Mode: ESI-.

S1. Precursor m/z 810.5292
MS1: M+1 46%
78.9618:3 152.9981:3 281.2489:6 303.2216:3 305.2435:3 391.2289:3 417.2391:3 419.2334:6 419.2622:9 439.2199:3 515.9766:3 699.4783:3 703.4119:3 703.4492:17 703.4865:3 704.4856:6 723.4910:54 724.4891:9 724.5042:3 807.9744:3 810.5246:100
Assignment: The ion is C44H77NO10P-. Elutes at 199 s.

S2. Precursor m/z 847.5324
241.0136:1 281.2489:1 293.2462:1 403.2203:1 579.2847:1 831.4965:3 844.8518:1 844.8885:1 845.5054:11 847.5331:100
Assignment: Best ion formula, uncertain: C44H80O13P-. Elutes at 200 s.

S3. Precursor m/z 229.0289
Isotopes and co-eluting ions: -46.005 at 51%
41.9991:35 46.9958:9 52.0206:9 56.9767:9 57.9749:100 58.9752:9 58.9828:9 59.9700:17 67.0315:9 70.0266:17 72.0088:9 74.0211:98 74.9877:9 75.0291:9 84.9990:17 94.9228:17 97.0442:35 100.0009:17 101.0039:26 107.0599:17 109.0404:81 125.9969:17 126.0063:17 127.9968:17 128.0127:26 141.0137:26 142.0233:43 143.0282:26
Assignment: Best ion formula, uncertain: C8H9N2O4S-. Estimated probability 0.59. Elutes at 201 s.
Peaks:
  143.0282: C5H7N2OS-
  141.0137: C5H5N2OS-
  109.0404: C5H5N2O-
  72.0088: C2H2NO2-
  67.0315: C3H3N2-
  57.9749: CNS-
  46.9958: CH3S-
  41.9991: CNO-

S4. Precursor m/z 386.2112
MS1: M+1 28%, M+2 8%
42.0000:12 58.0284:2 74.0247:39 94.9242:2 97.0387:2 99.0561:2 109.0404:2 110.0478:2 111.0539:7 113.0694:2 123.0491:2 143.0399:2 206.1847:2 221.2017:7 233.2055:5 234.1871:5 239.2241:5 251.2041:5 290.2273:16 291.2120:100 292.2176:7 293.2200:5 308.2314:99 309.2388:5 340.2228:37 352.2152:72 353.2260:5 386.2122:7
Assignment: Best ion formula, uncertain: C18H32N3O4S-. A better scan would help confirm this. Elutes at 201 s.

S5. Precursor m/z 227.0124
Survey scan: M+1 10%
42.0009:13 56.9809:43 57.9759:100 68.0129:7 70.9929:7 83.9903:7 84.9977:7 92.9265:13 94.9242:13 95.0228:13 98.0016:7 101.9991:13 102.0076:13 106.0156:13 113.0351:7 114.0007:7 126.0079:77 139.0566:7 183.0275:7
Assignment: Candidate ion formulas, none certain: C8H7N2O4S- (75% of fragment height). If right, neutral C8H8N2O4S, [M-H]-. Assuming C8H7N2O4S-: fragments: 114.0007 C4H4NOS-, 113.0351 C4H5N2O2-, 106.0156 C2H4NO4-, 83.9903 C3H2NS-, 68.0129 C3H2NO-, 57.9759 CNS-, 56.9809 C2HS-. Elutes at 201 s.

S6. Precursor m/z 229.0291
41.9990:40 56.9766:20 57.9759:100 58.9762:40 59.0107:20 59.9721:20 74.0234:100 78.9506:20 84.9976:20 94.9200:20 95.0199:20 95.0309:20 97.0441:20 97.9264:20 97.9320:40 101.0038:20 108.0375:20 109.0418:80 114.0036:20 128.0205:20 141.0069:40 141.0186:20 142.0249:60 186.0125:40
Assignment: Best ion formula, uncertain: C8H9N2O4S-. A better scan would help confirm this. Elutes at 199 s.

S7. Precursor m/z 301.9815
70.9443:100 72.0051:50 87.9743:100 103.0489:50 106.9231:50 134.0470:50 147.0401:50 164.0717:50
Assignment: Reads as inorganic or metal-containing ion. A better scan would help confirm this. Estimated probability 0.53. Elutes at 202 s.

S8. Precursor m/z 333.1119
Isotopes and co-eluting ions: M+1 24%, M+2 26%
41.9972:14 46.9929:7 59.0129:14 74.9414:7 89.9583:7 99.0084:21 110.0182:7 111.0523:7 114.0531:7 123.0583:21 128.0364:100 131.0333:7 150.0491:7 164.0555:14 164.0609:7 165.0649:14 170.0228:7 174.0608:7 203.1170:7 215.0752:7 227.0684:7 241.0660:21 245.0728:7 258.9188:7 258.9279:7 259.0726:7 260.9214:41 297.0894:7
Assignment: Low-mass fragments fit 99.0084 C4H3O3-, 59.0129 C2H3O2-. Elutes at 199 s.

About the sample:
Source: Homo sapiens
Instrument: ABI Sciex 6600 TripleTOF
Strain: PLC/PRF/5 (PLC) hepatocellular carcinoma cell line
Material: Cultured cells
Genotype: circLARP2 knockout
Sample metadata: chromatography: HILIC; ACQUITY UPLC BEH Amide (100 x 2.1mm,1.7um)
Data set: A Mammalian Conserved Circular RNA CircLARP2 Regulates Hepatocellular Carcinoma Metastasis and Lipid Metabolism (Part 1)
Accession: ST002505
